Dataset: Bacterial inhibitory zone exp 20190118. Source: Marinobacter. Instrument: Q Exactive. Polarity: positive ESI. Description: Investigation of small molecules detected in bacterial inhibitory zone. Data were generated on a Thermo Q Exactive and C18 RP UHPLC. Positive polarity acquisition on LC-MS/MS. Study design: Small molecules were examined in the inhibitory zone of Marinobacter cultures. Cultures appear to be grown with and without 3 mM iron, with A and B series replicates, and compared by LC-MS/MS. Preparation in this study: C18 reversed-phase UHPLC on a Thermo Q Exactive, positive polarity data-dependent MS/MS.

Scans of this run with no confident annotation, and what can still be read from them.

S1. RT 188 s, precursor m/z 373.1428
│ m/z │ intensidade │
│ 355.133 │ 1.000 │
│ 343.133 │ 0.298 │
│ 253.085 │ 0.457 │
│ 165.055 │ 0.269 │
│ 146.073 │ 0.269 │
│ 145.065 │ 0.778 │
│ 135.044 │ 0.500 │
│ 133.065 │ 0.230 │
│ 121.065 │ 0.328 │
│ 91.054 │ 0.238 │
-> Ion formula probably C24H21O4+. Confidence 0.57.
Fragment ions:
  m/z 91.054 C7H7+
  m/z 121.065 C8H9O+
  m/z 133.065 C9H9O+
  m/z 135.044 C8H7O2+
  m/z 145.065 C10H9O+
  m/z 165.055 C9H9O3+
  m/z 253.085 C16H13O3+
  m/z 343.133 C23H19O3+ loss of CH2O
  m/z 355.133 C24H19O3+ loss of H2O

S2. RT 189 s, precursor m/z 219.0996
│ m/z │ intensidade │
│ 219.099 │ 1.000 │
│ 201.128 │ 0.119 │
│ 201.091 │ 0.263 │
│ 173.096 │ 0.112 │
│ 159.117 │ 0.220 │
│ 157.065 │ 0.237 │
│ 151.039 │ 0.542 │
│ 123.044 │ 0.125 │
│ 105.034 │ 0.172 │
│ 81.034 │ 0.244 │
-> Composition C11H16NaO3+; not identified further. This ion alone may not settle the call.

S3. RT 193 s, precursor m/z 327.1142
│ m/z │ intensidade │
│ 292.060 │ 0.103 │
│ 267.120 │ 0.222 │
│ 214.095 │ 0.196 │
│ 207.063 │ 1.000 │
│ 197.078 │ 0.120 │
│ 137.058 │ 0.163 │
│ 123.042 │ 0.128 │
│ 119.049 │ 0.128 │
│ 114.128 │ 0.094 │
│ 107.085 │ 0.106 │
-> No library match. No confident formula. By mass alone: 114.128 C7H16N+.

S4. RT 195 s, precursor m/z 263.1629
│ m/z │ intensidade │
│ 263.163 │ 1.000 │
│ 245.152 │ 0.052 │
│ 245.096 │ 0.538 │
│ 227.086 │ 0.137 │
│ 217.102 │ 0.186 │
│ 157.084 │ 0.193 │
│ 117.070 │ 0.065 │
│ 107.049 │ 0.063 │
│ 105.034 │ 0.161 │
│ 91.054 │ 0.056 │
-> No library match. No confident formula. By mass alone: 91.054 C7H7+.

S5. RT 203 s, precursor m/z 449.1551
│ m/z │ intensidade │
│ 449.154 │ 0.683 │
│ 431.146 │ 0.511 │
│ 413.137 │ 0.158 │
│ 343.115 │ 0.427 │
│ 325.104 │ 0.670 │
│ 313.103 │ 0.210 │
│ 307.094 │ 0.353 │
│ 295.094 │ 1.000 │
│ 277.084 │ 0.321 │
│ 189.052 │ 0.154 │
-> C24H26NaO7+; most likely C24H26O7 as [M+Na]+. No structure assigned. This scan alone may not settle the call. Confidence 0.70.
Structure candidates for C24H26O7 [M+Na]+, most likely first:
  OCc1cccc(COCc2cc(Cc3cccc(CO)c3O)cc(CO)c2O)c1O 0.25
  none of these 0.75
Fragment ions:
  m/z 189.052 C9H10NaO3+
  m/z 313.103 C16H18NaO5+
  m/z 431.146 C24H24NaO6+ loss of H2O
  m/z 449.154 precursor

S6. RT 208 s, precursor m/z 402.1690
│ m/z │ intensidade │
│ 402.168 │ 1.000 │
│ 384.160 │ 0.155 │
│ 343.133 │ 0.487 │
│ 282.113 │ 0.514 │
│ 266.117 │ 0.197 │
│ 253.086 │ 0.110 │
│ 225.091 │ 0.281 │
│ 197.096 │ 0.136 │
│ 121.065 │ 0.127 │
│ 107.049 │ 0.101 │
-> Ion formula probably C25H24NO4+. Confidence 0.54.
Fragment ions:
  m/z 107.049 C7H7O+
  m/z 121.065 C8H9O+
  m/z 197.096 C14H13O+
  m/z 225.091 C15H13O2+
  m/z 253.086 C16H13O3+
  m/z 266.117 C17H16NO2+
  m/z 282.113 C17H16NO3+
  m/z 343.133 C23H19O3+ loss of C2H5NO
  m/z 384.160 C25H22NO3+ loss of H2O
  m/z 402.168 precursor

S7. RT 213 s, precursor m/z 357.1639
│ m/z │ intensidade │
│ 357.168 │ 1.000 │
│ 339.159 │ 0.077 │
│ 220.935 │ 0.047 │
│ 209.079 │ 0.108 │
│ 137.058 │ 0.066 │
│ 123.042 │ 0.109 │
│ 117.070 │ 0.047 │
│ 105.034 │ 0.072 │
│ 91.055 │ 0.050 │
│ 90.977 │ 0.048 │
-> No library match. No confident formula. By mass alone: 117.070 C9H9+, 91.055 C7H7+. Possible markers: 91.055 (benzyl or tropylium).

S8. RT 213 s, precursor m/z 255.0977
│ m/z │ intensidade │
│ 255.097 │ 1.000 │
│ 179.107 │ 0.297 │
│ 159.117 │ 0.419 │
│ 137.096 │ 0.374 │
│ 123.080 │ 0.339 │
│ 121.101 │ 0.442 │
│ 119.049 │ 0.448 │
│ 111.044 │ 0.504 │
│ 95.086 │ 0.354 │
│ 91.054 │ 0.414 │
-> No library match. Tentative formulas, best first: C11H15N2O5+ (76% of fragment height). By mass alone: 159.117 C12H15+, 121.101 C9H13+, 95.086 C7H11+, 91.054 C7H7+. Possible markers: 91.054 (benzyl or tropylium).

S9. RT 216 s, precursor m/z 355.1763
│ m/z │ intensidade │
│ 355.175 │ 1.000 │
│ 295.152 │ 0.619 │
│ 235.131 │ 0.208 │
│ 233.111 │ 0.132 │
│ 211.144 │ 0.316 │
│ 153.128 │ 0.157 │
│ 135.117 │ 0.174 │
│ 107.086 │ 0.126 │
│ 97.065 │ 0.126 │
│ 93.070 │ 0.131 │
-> C16H28NaO7+; most likely C16H28O7 as [M+Na]+. No structure assigned. This ion alone may not settle the call. Confidence 0.79.
Fragment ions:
  m/z 93.070 C7H9+
  m/z 97.065 C6H9O+
  m/z 107.086 C8H11+
  m/z 135.117 C10H15+
  m/z 153.128 C10H17O+
  m/z 235.131 C12H20NaO3+
  m/z 295.152 C14H24NaO5+ loss of C2H4O2
  m/z 355.175 precursor

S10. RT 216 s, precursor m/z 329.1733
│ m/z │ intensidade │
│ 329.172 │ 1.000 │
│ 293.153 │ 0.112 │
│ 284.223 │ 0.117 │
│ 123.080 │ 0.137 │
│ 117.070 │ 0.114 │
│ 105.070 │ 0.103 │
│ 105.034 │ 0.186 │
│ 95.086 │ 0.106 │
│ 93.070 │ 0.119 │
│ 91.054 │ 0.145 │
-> Ion formula probably C20H25O4+. Confidence 0.84.
Fragment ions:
  m/z 91.054 C7H7+
  m/z 93.070 C7H9+
  m/z 95.086 C7H11+
  m/z 105.034 C7H5O+
  m/z 105.070 C8H9+
  m/z 117.070 C9H9+
  m/z 123.080 C8H11O+
  m/z 293.153 C20H21O2+ loss of 2 H2O
  m/z 329.172 precursor

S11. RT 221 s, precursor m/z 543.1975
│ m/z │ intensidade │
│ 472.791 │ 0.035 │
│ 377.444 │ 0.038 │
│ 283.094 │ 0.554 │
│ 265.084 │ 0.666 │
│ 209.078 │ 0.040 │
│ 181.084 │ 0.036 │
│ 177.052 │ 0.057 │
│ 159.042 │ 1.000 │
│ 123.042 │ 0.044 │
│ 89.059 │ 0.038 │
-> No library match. Tentative formulas, best first: C30H32NaO8+ (79% of fragment height).

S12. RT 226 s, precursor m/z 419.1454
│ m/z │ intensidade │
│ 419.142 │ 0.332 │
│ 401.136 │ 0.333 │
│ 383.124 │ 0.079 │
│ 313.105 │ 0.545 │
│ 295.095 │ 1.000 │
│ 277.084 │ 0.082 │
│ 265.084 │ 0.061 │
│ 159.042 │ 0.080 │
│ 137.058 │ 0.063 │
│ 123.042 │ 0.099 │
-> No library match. Tentative formulas, best first: C23H24NaO6+ (100% of fragment height). Under C23H24NaO6+: fragment formulas: 401.136 C23H22NaO5+, 159.042 C8H8NaO2+, 137.058 C6H10NaO2+, 123.042 C5H8NaO2+. Neutral losses: H2O to 401.136.

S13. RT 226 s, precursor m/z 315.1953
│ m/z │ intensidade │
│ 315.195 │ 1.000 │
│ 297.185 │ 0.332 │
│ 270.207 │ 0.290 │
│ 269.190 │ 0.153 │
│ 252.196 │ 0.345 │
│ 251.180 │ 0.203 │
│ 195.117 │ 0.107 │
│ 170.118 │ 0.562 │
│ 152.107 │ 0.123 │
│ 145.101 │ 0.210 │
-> Composition C20H27O3+; not identified further.

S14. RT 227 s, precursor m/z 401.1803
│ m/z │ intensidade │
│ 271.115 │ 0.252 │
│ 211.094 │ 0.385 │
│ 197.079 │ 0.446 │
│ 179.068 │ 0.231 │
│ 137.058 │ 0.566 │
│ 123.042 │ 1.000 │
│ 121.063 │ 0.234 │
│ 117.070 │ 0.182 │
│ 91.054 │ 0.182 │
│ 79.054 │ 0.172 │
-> C17H30NaO9+; most likely C17H30O9 as [M+Na]+. No structure assigned. This scan alone may not settle the call. Confidence 0.77.
Fragment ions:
  m/z 79.054 C6H7+
  m/z 91.054 C7H7+
  m/z 117.070 C9H9+
  m/z 121.063 C6H10NaO+
  m/z 123.042 C5H8NaO2+
  m/z 137.058 C6H10NaO2+
  m/z 179.068 C8H12NaO3+
  m/z 197.079 C8H14NaO4+
  m/z 211.094 C9H16NaO4+
  m/z 271.115 C11H20NaO6+

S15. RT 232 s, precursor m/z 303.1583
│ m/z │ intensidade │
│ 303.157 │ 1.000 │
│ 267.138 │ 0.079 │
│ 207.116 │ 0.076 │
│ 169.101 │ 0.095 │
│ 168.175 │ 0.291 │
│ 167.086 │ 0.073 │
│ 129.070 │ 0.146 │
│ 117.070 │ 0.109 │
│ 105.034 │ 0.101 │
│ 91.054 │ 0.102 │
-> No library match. No confident formula. Neutral losses: 2 H2O to 267.138. By mass alone: 168.175 C11H22N+.

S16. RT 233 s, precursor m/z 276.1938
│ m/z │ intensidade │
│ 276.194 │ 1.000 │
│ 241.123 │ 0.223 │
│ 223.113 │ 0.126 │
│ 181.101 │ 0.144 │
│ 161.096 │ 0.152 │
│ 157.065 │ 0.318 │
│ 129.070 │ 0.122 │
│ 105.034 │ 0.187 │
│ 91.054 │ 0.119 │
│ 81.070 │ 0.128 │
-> Composition C15H27NNaO2+; not identified further. This ion alone may not settle the call.

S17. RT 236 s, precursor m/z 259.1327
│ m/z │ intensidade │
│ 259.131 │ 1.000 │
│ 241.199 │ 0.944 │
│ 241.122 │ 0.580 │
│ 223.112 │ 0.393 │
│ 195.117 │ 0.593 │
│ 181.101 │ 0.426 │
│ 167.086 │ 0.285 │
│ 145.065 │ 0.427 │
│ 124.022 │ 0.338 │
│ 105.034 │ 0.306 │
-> Composition C16H19O3+; not identified further. Confidence 0.95.
Fragment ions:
  m/z 105.034 C7H5O+
  m/z 145.065 C10H9O+
  m/z 167.086 C13H11+ loss of C3H8O3
  m/z 181.101 C14H13+ loss of C2H6O3
  m/z 195.117 C15H15+ loss of CH2O2 + H2O
  m/z 223.112 C16H15O+ loss of 2 H2O
  m/z 241.122 C16H17O2+ loss of H2O
  m/z 259.131 precursor

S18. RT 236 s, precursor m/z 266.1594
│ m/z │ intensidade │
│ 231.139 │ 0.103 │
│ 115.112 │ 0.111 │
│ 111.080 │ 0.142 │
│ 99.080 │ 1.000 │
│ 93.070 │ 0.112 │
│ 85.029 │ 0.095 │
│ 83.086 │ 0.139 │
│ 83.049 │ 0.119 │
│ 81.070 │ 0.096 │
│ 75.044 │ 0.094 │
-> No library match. Tentative formulas, best first: C11H24NO6+ (83% of fragment height). By mass alone: 93.070 C7H9+, 83.086 C6H11+, 81.070 C6H9+, 75.044 C3H7O2+.

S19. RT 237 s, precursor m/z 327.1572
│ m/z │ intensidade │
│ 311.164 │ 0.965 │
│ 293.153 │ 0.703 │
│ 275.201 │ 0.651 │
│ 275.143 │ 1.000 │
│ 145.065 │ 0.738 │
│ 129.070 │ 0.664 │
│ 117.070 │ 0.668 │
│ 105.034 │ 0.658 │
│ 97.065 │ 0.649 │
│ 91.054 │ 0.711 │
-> Ion formula probably C20H23O4+. Confidence 0.57.
Fragment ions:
  m/z 91.054 C7H7+
  m/z 97.065 C6H9O+
  m/z 105.034 C7H5O+
  m/z 117.070 C9H9+
  m/z 129.070 C10H9+
  m/z 145.065 C10H9O+

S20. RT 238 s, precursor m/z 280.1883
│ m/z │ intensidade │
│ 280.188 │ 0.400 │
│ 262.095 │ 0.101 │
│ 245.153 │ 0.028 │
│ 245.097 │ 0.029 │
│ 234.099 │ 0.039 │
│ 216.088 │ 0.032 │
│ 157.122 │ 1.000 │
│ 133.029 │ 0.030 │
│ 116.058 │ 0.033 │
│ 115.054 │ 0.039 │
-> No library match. Tentative formulas, best first: C16H26NO3+ (64% of fragment height).

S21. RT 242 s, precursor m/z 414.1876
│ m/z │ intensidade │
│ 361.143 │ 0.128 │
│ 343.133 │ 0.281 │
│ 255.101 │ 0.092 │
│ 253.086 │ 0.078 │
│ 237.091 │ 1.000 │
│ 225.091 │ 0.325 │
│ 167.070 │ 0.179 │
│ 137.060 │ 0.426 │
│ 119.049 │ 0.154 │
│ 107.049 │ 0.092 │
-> Ion formula probably C21H29NNaO6+. Confidence 0.56.
Fragment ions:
  m/z 107.049 C7H7O+
  m/z 119.049 C8H7O+
  m/z 137.060 C8H9O2+
  m/z 167.070 C9H11O3+
  m/z 225.091 C15H13O2+
  m/z 253.086 C14H14NaO3+

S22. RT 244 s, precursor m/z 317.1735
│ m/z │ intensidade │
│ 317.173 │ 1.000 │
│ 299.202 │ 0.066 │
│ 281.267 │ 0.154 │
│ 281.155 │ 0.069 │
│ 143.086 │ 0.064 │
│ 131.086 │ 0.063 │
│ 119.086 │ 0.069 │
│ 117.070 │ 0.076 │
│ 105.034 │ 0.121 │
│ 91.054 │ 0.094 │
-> C19H25O4+; most likely C19H24O4 as [M+H]+. No structure assigned. Confidence 0.79.
Fragment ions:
  m/z 91.054 C7H7+
  m/z 105.034 C7H5O+
  m/z 117.070 C9H9+
  m/z 119.086 C9H11+
  m/z 131.086 C10H11+
  m/z 143.086 C11H11+
  m/z 281.155 C19H21O2+ loss of 2 H2O
  m/z 317.173 precursor

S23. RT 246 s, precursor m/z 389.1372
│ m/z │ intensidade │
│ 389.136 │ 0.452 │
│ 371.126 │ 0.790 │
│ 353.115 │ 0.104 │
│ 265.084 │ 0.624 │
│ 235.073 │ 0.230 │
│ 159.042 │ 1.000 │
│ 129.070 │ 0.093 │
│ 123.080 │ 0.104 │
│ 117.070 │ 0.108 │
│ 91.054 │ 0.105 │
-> Ion formula probably C22H22NaO5+. Confidence 0.54.
Fragment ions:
  m/z 91.054 C7H7+
  m/z 117.070 C9H9+
  m/z 123.080 C8H11O+
  m/z 129.070 C10H9+
  m/z 159.042 C8H8NaO2+
  m/z 235.073 C14H12NaO2+
  m/z 265.084 C15H14NaO3+
  m/z 371.126 C22H20NaO4+ loss of H2O
  m/z 389.136 precursor

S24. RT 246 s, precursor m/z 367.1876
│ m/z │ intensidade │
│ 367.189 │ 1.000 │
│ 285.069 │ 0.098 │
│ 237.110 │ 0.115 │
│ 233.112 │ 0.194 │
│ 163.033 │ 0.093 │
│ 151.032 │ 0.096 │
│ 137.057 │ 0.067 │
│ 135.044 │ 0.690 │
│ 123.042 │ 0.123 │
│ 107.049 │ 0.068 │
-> Ion formula probably C21H28NaO4+. This ion alone may not settle the call. Confidence 0.84.
Fragment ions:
  m/z 107.049 C7H7O+
  m/z 123.042 C5H8NaO2+
  m/z 135.044 C8H7O2+
  m/z 137.057 C6H10NaO2+
  m/z 237.110 C11H18NaO4+
  m/z 367.189 precursor

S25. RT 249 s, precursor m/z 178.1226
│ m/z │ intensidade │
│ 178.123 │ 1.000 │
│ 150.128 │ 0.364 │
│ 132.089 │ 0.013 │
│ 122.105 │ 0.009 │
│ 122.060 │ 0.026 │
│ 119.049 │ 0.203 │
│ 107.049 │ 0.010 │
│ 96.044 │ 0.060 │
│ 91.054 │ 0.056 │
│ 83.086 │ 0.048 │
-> C11H16NO+; most likely C11H15NO as [M+H]+. No structure assigned. Confidence 0.82.
Structure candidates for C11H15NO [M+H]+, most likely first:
  5-cyclohexyl-1H-pyrrole-2-carbaldehyde, O=Cc1ccc(C2CCCCC2)[nH]1 0.32
  5-hex-5-enyl-1H-pyrrole-2-carbaldehyde, C=CCCCCc1ccc(C=O)[nH]1 0.10
  none of these 0.58
Fragment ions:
  m/z 83.086 C6H11+ loss of C5H5NO
  m/z 91.054 C7H7+ loss of C4H9NO
  m/z 96.044 C5H6NO+ loss of C6H10
  m/z 119.049 C8H7O+ loss of C3H9N
  m/z 122.060 C7H8NO+ loss of C4H8
  m/z 150.128 C10H16N+ loss of CO
  m/z 178.123 precursor

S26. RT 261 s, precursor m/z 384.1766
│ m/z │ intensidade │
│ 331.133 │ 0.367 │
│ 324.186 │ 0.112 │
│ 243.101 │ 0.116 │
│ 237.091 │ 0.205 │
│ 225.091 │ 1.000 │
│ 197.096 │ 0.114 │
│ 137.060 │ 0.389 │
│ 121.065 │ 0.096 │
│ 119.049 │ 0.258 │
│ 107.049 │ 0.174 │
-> [M+NH4]+ of C22H22O5; a weak lead is 2,6-bis[[2-hydroxy-3-(hydroxymethyl)phenyl]methyl]phenol, OCc1cccc(Cc2cccc(Cc3cccc(CO)c3O)c2O)c1O or something close to it. Confidence 0.51.
Structure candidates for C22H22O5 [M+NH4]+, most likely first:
  2,6-bis[[2-hydroxy-3-(hydroxymethyl)phenyl]methyl]phenol, OCc1cccc(Cc2cccc(Cc3cccc(CO)c3O)c2O)c1O 0.27
  none of these 0.73
Fragment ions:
  m/z 107.049 C7H7O+
  m/z 119.049 C8H7O+
  m/z 121.065 C8H9O+
  m/z 137.060 C8H9O2+
  m/z 197.096 C14H13O+
  m/z 225.091 C15H13O2+
  m/z 237.091 C16H13O2+
  m/z 243.101 C15H15O3+
  m/z 331.133 C22H19O3+ loss of 2 H2O + NH3

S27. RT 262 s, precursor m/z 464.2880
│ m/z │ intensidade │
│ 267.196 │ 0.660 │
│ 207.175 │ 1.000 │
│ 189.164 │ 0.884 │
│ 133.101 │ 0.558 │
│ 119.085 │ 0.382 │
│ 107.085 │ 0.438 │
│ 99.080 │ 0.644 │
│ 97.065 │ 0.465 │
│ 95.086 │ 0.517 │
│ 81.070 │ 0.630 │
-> Ion formula probably C28H38N3O3+. This ion alone may not settle the call. Confidence 0.54.
Fragment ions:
  m/z 81.070 C6H9+
  m/z 95.086 C7H11+
  m/z 97.065 C6H9O+
  m/z 99.080 C6H11O+
  m/z 107.085 C8H11+
  m/z 119.085 C9H11+
  m/z 133.101 C10H13+
  m/z 189.164 C14H21+
  m/z 207.175 C14H23O+
  m/z 267.196 C16H27O3+

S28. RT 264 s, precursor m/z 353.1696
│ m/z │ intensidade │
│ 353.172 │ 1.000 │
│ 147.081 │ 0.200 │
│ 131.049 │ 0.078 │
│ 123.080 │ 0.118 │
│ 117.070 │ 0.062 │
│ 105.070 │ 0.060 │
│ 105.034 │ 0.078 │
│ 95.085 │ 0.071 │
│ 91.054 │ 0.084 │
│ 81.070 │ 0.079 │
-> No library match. Tentative formulas, best first: C17H25N2O6+ (91% of fragment height). By mass alone: 117.070 C9H9+, 81.070 C6H9+.

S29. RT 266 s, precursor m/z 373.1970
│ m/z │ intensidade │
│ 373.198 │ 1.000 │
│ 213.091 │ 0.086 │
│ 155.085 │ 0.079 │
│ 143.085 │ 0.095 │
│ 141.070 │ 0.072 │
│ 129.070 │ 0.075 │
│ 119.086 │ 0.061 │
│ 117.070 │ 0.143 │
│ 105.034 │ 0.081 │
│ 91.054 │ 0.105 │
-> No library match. Tentative formulas, best first: C17H29N2O7+ (96% of fragment height). By mass alone: 129.070 C10H9+, 119.086 C9H11+.

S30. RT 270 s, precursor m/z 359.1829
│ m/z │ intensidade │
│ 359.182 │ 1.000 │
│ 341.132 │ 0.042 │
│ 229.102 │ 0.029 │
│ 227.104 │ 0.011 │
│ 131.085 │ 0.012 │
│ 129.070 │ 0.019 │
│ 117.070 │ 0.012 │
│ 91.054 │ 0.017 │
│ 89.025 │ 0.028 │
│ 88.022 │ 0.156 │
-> Ion formula probably C19H28NaO5+.

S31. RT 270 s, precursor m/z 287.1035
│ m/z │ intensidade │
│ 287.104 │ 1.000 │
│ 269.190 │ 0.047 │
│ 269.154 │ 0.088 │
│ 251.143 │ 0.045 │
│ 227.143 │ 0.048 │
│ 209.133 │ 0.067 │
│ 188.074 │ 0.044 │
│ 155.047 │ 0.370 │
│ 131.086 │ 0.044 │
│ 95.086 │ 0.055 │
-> Ion formula probably C18H16NaO2+. This ion alone may not settle the call. Confidence 0.86.
Fragment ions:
  m/z 95.086 C7H11+
  m/z 131.086 C10H11+
  m/z 155.047 C9H8NaO+
  m/z 287.104 precursor

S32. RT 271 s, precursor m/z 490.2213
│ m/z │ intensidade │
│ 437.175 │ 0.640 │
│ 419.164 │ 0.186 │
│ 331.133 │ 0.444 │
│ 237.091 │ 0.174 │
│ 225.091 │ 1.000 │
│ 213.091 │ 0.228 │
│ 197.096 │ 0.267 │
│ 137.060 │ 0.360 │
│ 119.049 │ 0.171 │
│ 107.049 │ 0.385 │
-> C29H32NO6+; most likely C29H28O6 as [M+NH4]+. No structure assigned. Confidence 0.78.
Fragment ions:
  m/z 107.049 C7H7O+
  m/z 119.049 C8H7O+
  m/z 137.060 C8H9O2+
  m/z 197.096 C14H13O+
  m/z 213.091 C14H13O2+
  m/z 225.091 C15H13O2+
  m/z 237.091 C16H13O2+
  m/z 331.133 C22H19O3+
  m/z 419.164 C29H23O3+ loss of H9NO3
  m/z 437.175 C29H25O4+ loss of 2 H2O + NH3

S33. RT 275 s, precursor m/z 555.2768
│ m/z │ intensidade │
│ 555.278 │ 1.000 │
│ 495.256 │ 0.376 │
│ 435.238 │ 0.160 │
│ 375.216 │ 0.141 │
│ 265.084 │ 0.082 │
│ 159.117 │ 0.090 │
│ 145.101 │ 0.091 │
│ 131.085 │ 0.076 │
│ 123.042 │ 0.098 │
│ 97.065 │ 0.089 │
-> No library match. No confident formula. Neutral losses: C2H4O2 to 495.256, C6H12O6 to 375.216. By mass alone: 159.117 C12H15+, 145.101 C11H13+.

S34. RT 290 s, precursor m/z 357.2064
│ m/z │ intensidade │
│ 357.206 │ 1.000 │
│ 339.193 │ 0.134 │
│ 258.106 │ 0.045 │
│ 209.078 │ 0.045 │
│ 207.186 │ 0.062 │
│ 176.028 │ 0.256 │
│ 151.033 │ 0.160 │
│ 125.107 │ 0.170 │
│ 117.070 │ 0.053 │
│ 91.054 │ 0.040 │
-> Ion formula probably C22H29O4+. This scan alone may not settle the call.
